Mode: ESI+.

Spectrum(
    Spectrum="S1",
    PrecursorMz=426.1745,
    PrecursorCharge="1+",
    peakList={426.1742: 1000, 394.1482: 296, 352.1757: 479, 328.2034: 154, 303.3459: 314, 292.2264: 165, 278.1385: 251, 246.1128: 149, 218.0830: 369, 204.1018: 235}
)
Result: Precursor loses C2H2O3 to 352.1757, C6H12O6 to 246.1128. No confident formula. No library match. It comes off at 7.2 min.

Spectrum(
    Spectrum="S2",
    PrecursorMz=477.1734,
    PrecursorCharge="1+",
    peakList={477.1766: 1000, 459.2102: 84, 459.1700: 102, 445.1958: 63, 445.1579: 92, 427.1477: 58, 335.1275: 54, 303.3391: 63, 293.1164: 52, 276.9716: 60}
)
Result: Tentative composition C22H30NaO10+. Confidence 0.81. It comes off at 7.2 min.

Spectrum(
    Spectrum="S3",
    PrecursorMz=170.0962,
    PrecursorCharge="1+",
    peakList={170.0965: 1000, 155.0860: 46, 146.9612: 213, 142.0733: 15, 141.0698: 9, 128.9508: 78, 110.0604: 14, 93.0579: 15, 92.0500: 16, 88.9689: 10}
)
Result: Tentative composition C12H12N+. A better scan would help confirm this. It comes off at 7.2 min.

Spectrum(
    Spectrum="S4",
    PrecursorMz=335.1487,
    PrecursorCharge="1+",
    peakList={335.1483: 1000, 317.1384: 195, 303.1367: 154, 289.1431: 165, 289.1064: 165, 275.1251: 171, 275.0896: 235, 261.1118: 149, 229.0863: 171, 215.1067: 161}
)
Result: Precursor loses H2O to 317.1384, CH2O2 to 289.1431. Assigned ions: 317.1384 C18H21O5+, 229.0863 C14H13O3+, 215.1067 C14H15O2+. Composition C18H23O6+; not identified further. It comes off at 7.2 min.

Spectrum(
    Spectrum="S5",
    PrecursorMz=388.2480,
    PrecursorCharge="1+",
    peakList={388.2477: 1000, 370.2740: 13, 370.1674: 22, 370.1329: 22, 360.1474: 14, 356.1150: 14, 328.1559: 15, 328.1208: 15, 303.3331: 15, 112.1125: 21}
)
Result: Tentative composition C23H34NO4+. It comes off at 7.2 min.

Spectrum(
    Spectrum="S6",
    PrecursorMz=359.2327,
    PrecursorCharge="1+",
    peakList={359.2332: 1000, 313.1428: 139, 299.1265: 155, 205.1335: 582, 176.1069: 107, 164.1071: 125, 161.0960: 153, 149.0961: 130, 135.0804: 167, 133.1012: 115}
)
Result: By mass alone: 133.1012 C10H13+. Candidate ion formulas, none certain: C21H31N2O3+ (score 0.83, explains 51%). If right, neutral C21H30N2O3, [M+H]+. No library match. It comes off at 7.3 min.

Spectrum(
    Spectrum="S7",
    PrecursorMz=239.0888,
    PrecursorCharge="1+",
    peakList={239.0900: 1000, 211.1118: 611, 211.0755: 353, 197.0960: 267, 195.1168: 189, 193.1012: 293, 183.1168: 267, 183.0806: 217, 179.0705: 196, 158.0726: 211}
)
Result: No confident formula. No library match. It comes off at 7.3 min.

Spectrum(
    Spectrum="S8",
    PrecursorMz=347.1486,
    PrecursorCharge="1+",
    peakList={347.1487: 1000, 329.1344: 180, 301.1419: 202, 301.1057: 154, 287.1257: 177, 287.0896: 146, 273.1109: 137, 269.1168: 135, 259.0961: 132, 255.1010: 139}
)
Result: Likely formula C19H22O6 ([M+H]+, ion C19H23O6+). It comes off at 7.3 min.

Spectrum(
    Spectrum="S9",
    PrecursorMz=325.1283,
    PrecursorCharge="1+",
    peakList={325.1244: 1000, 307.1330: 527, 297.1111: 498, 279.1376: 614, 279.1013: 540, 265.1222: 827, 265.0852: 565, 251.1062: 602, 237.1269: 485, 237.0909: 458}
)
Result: Tentative composition C16H21O7+. This spectrum alone may not be enough to confirm it. It comes off at 7.3 min.

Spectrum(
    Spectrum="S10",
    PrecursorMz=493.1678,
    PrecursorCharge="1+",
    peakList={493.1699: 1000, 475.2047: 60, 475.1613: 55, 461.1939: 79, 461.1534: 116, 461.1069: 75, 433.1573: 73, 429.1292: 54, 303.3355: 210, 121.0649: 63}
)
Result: Tentative composition C22H30NaO11+. It comes off at 7.3 min.

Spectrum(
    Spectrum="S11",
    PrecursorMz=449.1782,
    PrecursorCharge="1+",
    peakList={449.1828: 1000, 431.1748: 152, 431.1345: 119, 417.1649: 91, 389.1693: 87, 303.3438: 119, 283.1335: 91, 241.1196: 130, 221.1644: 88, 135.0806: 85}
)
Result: Tentative composition C23H29O9+. A better scan would help confirm this. It comes off at 7.3 min.

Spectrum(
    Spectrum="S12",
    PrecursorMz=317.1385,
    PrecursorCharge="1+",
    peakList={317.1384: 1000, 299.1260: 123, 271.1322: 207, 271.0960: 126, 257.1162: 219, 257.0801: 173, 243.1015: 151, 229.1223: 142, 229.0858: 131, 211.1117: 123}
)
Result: Composition C18H21O5+; not identified further. Confidence 1.00. It comes off at 7.3 min.

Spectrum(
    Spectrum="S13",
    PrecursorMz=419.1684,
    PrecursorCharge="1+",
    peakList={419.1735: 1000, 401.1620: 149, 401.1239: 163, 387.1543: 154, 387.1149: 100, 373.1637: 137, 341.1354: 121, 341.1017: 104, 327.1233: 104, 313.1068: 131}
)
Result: Precursor loses CH2O2 to 373.1637. Composition C22H27O8+; not identified further. A better scan would help confirm this. Confidence 0.90. It comes off at 7.3 min.

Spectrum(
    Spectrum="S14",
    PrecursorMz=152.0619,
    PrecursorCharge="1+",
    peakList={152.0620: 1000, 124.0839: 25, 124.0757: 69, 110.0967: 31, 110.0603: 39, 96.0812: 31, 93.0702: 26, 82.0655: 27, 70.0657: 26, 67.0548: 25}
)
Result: No confident formula. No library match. It comes off at 7.3 min.

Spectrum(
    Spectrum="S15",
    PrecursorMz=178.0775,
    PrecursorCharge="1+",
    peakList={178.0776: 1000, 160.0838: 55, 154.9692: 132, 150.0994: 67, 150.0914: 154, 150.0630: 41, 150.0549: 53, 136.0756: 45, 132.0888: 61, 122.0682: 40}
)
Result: No confident formula. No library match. It comes off at 7.3 min.

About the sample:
Listed for the study as a whole: Synechococcus, environmental samples
MS platform: Orbitrap QExactive HF
Study design: Interlaboratory comparison of LC-MS/MS analysis of marine dissolved organic matter and algal extracts. Samples include algal extract, a marine DOM mixture, and their mixtures at different ratios, with blanks and QC.
Preparation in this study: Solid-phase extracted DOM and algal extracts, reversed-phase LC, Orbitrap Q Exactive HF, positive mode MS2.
Material: mixture of algal extract and marine DOM
Project: DOM Interlab-LCMS 2021 - lab15
